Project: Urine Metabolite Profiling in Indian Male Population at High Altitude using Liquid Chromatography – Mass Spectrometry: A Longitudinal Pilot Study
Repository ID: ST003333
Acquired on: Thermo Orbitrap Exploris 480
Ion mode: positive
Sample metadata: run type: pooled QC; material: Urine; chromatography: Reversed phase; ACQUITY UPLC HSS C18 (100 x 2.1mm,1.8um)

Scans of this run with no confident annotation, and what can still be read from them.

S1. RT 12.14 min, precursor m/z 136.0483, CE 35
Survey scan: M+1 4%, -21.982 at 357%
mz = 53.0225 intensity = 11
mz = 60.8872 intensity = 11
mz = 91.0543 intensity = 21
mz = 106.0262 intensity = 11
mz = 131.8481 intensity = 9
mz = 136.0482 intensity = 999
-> Ion formula C4H7N3NaO+; adduct and structure open. Another ion of the same compound would help confirm this.

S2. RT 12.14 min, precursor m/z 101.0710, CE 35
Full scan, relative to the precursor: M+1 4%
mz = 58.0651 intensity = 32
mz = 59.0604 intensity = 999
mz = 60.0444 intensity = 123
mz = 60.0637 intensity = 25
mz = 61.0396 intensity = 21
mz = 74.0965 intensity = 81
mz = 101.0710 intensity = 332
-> Ion C4H9N2O+, likely [M+H]+ of C4H8N2O; structure open. Class: Carboxylic acids and derivatives. Confidence 0.82.
Ranked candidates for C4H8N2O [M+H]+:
  N-(1-aminoethylidene)acetamide, CC(=O)N=C(C)N (0.20)
  N-(methyliminomethyl)acetamide, CN=CNC(C)=O (0.05)
  none of these (0.75)
Peaks:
  59.0604 = C2H7N2+ (loss of C2H2O)
  60.0444 = C2H6NO+ (loss of C2H3N)
  101.0710 = precursor

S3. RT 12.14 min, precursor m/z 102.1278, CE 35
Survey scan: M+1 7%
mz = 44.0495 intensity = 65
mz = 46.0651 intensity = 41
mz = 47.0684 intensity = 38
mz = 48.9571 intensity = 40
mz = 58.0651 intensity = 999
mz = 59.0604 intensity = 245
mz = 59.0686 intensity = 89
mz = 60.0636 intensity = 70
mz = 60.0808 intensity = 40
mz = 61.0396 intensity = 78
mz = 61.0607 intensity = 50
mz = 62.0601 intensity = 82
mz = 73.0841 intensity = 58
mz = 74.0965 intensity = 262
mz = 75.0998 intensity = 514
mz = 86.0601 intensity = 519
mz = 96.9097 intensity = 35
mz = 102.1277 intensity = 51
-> Likely Triethylamine, CCN(CC)CC (C6H15N, [M+H]+). Some main peaks are unassigned, so the spectrum may be mixed.

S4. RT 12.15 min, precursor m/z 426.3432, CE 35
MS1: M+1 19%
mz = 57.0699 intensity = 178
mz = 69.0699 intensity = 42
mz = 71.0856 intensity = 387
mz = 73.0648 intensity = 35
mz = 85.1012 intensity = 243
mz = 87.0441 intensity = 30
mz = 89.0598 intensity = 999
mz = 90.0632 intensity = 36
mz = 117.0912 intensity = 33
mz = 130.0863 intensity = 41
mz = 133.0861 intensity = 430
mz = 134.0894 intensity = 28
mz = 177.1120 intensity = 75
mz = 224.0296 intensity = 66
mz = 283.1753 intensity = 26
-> Tentatively CCCCCCCCCOCCOCCOCCOCCOCCOCCO or a related isomer (C21H44O7, [M+NH4]+). Class: Organooxygen compounds. Confidence 0.52.
Ranked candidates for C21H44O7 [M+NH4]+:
  CCCCCCCCCOCCOCCOCCOCCOCCOCCO (0.37)
  CC(C)CCCCCCOCCOCCOCCOCCOCCOCCO (in silico) (0.04)
  none of these (0.59)
Peaks:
  57.0699 = C4H9+
  69.0699 = C5H9+
  71.0856 = C5H11+
  85.1012 = C6H13+
  89.0598 = C4H9O2+
  133.0861 = C6H13O3+
  177.1120 = C8H17O4+

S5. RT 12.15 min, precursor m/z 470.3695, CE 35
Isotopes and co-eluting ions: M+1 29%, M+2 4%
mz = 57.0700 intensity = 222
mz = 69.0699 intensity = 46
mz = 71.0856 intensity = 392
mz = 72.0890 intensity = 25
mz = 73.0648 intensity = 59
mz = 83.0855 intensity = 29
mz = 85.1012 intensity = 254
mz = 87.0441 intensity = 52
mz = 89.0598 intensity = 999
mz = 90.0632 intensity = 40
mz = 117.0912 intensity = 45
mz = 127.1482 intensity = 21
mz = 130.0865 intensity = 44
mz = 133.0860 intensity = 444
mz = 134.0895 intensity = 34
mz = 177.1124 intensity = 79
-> Tentatively CCCCCCCCCOCCOCCOCCOCCOCCOCCOCCO or a related isomer (C23H48O8, [M+NH4]+). Class: Organooxygen compounds. Confidence 0.52.
Ranked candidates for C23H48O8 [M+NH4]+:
  CCCCCCCCCOCCOCCOCCOCCOCCOCCOCCO (0.41)
  CCC(C)CCCCCOCCOCCOCCOCCOCCOCCOCCO (in silico) (0.03)
  CC(C)CCCCCCOCCOCCOCCOCCOCCOCCOCCO (in silico) (0.03)
  none of these (0.53)
Peaks:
  57.0700 = C4H9+
  69.0699 = C5H9+
  71.0856 = C5H11+
  73.0648 = C4H9O+
  85.1012 = C6H13+
  87.0441 = C4H7O2+
  89.0598 = C4H9O2+
  117.0912 = C6H13O2+
  133.0860 = C6H13O3+
  177.1124 = C8H17O4+

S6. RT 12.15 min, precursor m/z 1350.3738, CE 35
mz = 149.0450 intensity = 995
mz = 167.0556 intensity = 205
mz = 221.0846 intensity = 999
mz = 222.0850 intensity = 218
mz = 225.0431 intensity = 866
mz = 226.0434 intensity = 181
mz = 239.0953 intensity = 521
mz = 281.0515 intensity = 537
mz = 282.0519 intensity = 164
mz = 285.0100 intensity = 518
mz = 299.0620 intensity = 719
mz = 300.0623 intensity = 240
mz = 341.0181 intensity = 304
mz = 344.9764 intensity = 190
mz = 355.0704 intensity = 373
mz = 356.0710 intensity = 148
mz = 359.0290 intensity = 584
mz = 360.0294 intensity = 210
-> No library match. No formula scored well. Small ions: 149.0450 C5H9O5+.

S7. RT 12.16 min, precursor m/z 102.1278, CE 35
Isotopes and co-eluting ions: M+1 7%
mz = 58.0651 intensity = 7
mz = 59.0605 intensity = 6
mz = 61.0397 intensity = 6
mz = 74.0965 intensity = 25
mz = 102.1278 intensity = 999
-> Ion C6H16N+, likely [M+H]+ of C6H15N; structure open. Class: Organonitrogen compounds. Confidence 0.78.
Ranked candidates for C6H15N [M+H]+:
  Triethylamine, CCN(CC)CC (0.49)
  hexylamine, CCCCCCN (0.15)
  none of these (0.36)
Peaks:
  58.0651 = C3H8N+ (loss of C3H8)
  74.0965 = C4H12N+ (loss of C2H4)
  102.1278 = precursor

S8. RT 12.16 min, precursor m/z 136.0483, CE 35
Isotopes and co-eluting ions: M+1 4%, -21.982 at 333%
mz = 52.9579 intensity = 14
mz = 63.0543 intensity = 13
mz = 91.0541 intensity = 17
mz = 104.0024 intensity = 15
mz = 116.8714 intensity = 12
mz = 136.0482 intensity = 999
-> Ion formula C4H7N3NaO+; adduct and structure open. Another ion of the same compound would help confirm this.

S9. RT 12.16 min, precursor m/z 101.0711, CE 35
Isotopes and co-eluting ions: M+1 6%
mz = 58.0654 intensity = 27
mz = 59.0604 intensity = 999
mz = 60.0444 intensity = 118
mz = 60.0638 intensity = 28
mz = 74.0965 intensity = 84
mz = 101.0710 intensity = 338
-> Ion C4H9N2O+, likely [M+H]+ of C4H8N2O; structure open. Class: Carboxylic acids and derivatives. Confidence 0.82.
Ranked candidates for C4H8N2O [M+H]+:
  N-(1-aminoethylidene)acetamide, CC(=O)N=C(C)N (0.20)
  N-(methyliminomethyl)acetamide, CN=CNC(C)=O (0.05)
  none of these (0.75)
Peaks:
  59.0604 = C2H7N2+ (loss of C2H2O)
  60.0444 = C2H6NO+ (loss of C2H3N)
  101.0710 = precursor

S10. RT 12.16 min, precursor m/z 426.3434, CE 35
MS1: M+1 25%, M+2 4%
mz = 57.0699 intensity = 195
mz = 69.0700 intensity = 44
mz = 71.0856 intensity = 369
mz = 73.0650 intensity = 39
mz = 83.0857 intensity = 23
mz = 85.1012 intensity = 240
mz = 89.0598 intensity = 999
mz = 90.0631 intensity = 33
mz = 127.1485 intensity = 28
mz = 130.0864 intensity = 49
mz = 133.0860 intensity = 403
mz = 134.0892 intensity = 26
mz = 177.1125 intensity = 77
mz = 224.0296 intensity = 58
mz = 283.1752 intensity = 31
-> Tentatively CCCCCCCCCOCCOCCOCCOCCOCCOCCO or a related isomer (C21H44O7, [M+NH4]+). Class: Organooxygen compounds. Confidence 0.52.
Ranked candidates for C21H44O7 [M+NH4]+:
  CCCCCCCCCOCCOCCOCCOCCOCCOCCO (0.37)
  CC(C)CCCCCCOCCOCCOCCOCCOCCOCCO (in silico) (0.04)
  none of these (0.59)
Peaks:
  57.0699 = C4H9+
  69.0700 = C5H9+
  71.0856 = C5H11+
  85.1012 = C6H13+
  89.0598 = C4H9O2+
  133.0860 = C6H13O3+
  177.1125 = C8H17O4+

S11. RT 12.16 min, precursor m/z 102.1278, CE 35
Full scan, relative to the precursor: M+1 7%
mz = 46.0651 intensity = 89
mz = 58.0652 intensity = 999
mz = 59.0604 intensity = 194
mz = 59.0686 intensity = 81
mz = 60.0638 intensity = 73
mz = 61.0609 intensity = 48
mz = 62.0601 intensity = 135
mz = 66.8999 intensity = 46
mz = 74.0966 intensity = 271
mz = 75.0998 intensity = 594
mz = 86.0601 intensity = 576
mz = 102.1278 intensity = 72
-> Likely Triethylamine, CCN(CC)CC (C6H15N, [M+H]+). Some main peaks are unassigned, so the spectrum may be mixed.

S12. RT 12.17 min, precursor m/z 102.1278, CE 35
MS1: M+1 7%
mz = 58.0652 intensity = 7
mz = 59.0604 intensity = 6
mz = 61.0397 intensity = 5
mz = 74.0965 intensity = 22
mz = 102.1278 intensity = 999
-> Ion C6H16N+, likely [M+H]+ of C6H15N; structure open. Class: Organonitrogen compounds. Confidence 0.78.
Ranked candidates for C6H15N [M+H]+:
  Triethylamine, CCN(CC)CC (0.43)
  hexylamine, CCCCCCN (0.14)
  none of these (0.43)
Peaks:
  58.0652 = C3H8N+ (loss of C3H8)
  74.0965 = C4H12N+ (loss of C2H4)
  102.1278 = precursor

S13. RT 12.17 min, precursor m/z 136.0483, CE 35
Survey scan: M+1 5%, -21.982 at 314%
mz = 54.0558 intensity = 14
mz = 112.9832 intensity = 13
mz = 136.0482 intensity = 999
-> Ion formula C4H7N3NaO+; adduct and structure open. Another ion of the same compound would help confirm this.

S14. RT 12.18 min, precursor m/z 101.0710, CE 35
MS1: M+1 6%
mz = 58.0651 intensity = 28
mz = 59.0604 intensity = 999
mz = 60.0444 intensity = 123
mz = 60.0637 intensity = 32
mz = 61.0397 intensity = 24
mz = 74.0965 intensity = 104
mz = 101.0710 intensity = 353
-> Ion C4H9N2O+, likely [M+H]+ of C4H8N2O; structure open. Confidence 0.78.
Ranked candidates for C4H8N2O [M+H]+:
  N-(1-aminoethenyl)acetamide, C=C(N)NC(C)=O (0.19)
  N-(methyliminomethyl)acetamide, CN=CNC(C)=O (0.07)
  none of these (0.74)
Peaks:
  59.0604 = C2H7N2+ (loss of C2H2O)
  60.0444 = C2H6NO+ (loss of C2H3N)
  101.0710 = precursor

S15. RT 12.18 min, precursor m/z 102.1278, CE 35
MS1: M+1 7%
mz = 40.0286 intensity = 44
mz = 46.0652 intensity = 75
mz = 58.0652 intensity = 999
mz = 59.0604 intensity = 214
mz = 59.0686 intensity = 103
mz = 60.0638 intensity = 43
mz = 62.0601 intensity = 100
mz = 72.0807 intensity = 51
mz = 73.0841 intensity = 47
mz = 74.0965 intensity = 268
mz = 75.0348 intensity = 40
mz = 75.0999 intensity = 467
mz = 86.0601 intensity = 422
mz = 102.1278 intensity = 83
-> Likely Triethylamine, CCN(CC)CC (C6H15N, [M+H]+). Class: Organonitrogen compounds. Confidence 0.78.
Ranked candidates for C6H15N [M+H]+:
  Triethylamine, CCN(CC)CC (0.78)
  none of these (0.22)
Peaks:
  46.0652 = C2H8N+ (loss of C4H8)
  58.0652 = C3H8N+ (loss of C3H8)
  72.0807 = C4H10N+ (loss of C2H6)
  74.0965 = C4H12N+ (loss of C2H4)
  102.1278 = precursor

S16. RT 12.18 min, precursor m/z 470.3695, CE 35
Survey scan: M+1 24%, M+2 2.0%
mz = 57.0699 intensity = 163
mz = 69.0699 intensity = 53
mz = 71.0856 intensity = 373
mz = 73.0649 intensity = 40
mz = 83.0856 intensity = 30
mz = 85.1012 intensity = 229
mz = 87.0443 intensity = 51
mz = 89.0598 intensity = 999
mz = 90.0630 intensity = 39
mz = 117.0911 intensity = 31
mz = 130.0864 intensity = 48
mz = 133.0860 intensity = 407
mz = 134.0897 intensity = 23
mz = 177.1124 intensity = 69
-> Tentatively CCCCCCCCCOCCOCCOCCOCCOCCOCCOCCO or a related isomer (C23H48O8, [M+NH4]+). Class: Organooxygen compounds. Confidence 0.52.
Ranked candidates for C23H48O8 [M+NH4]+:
  CCCCCCCCCOCCOCCOCCOCCOCCOCCOCCO (0.41)
  CCC(C)CCCCCOCCOCCOCCOCCOCCOCCOCCO (in silico) (0.03)
  CC(C)CCCCCCOCCOCCOCCOCCOCCOCCOCCO (in silico) (0.03)
  none of these (0.53)
Peaks:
  57.0699 = C4H9+
  69.0699 = C5H9+
  71.0856 = C5H11+
  85.1012 = C6H13+
  87.0443 = C4H7O2+
  89.0598 = C4H9O2+
  133.0860 = C6H13O3+
  177.1124 = C8H17O4+

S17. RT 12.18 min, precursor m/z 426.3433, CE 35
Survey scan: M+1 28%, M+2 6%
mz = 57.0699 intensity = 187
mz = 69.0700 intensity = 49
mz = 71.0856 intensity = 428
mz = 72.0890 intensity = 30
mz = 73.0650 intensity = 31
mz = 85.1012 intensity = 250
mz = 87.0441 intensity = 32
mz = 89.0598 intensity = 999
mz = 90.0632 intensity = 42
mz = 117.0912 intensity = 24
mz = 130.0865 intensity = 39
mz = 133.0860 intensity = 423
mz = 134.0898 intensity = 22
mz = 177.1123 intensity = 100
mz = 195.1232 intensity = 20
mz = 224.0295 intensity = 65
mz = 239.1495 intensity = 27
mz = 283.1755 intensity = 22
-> Tentatively CCCCCCCCCOCCOCCOCCOCCOCCOCCO or a related isomer (C21H44O7, [M+NH4]+). Class: Organooxygen compounds. Confidence 0.52.
Ranked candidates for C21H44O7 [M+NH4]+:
  CCCCCCCCCOCCOCCOCCOCCOCCOCCO (0.37)
  CC(C)CCCCCCOCCOCCOCCOCCOCCOCCO (in silico) (0.04)
  none of these (0.59)
Peaks:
  57.0699 = C4H9+
  69.0700 = C5H9+
  71.0856 = C5H11+
  85.1012 = C6H13+
  89.0598 = C4H9O2+
  133.0860 = C6H13O3+
  177.1123 = C8H17O4+

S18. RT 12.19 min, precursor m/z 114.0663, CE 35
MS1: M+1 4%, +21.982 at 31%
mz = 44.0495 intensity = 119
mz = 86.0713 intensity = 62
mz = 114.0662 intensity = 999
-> Likely Creatinine, CN1CC(=O)NC1=N (C4H7N3O, [M+H]+). Confidence 0.85.
Ranked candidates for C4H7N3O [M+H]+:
  Creatinine, CN1CC(=O)NC1=N (0.85)
  none of these (0.15)
Peaks:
  44.0495 = C2H6N+ (loss of C2H2N2O)
  86.0713 = C3H8N3+ (loss of CO)
  114.0662 = precursor

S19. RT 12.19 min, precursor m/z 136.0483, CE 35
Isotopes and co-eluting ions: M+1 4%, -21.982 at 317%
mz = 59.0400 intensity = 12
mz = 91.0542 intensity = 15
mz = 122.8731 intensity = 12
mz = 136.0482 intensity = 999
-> Ion formula C4H7N3NaO+; adduct and structure open. Another ion of the same compound would help confirm this.

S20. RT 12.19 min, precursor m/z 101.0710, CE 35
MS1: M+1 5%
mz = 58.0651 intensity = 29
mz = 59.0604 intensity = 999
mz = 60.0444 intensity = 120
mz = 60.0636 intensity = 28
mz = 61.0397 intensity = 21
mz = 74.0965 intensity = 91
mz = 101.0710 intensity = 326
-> Ion C4H9N2O+, likely [M+H]+ of C4H8N2O; structure open. Confidence 0.78.
Ranked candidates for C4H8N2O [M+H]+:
  N-(1-aminoethenyl)acetamide, C=C(N)NC(C)=O (0.19)
  N-(methyliminomethyl)acetamide, CN=CNC(C)=O (0.07)
  none of these (0.74)
Peaks:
  59.0604 = C2H7N2+ (loss of C2H2O)
  60.0444 = C2H6NO+ (loss of C2H3N)
  101.0710 = precursor

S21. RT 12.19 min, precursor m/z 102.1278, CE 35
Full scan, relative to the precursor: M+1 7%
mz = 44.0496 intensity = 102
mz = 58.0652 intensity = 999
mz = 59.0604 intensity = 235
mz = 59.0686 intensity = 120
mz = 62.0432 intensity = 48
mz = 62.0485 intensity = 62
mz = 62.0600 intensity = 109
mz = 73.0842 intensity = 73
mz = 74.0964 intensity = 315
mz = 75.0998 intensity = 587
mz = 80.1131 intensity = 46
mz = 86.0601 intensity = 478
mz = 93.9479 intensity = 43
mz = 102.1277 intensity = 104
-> Likely Triethylamine, CCN(CC)CC (C6H15N, [M+H]+). Some main peaks are unassigned, so the spectrum may be mixed.

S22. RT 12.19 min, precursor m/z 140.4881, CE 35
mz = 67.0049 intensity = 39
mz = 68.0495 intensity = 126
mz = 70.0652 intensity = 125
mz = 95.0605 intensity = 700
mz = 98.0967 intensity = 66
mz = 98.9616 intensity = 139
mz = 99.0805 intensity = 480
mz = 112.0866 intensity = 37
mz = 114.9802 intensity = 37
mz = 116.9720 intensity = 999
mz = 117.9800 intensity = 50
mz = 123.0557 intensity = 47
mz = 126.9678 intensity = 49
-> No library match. No formula scored well.

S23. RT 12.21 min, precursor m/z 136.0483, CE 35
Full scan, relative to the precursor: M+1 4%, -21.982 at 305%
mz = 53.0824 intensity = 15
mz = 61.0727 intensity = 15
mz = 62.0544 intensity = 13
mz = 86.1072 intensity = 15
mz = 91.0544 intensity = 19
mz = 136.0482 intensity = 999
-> Ion formula C4H7N3NaO+; adduct and structure open. Another ion of the same compound would help confirm this.

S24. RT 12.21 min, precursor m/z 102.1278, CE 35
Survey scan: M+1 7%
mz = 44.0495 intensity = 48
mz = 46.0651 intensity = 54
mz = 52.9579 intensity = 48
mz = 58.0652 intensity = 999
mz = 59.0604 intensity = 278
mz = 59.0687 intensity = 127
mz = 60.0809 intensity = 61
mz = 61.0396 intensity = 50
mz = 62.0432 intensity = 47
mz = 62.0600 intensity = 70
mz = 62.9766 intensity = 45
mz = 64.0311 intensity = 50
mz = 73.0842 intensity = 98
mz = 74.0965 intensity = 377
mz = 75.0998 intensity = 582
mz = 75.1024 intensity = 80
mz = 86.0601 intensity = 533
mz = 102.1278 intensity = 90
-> Likely Triethylamine, CCN(CC)CC (C6H15N, [M+H]+). Some main peaks are unassigned, so the spectrum may be mixed.

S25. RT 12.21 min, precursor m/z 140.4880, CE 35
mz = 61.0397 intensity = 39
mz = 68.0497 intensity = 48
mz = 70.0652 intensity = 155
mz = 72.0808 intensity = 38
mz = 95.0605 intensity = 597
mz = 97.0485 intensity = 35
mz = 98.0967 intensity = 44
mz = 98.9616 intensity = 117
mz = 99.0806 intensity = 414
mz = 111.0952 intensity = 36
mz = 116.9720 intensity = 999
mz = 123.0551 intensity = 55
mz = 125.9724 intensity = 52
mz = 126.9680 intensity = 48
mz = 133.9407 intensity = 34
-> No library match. No formula scored well.
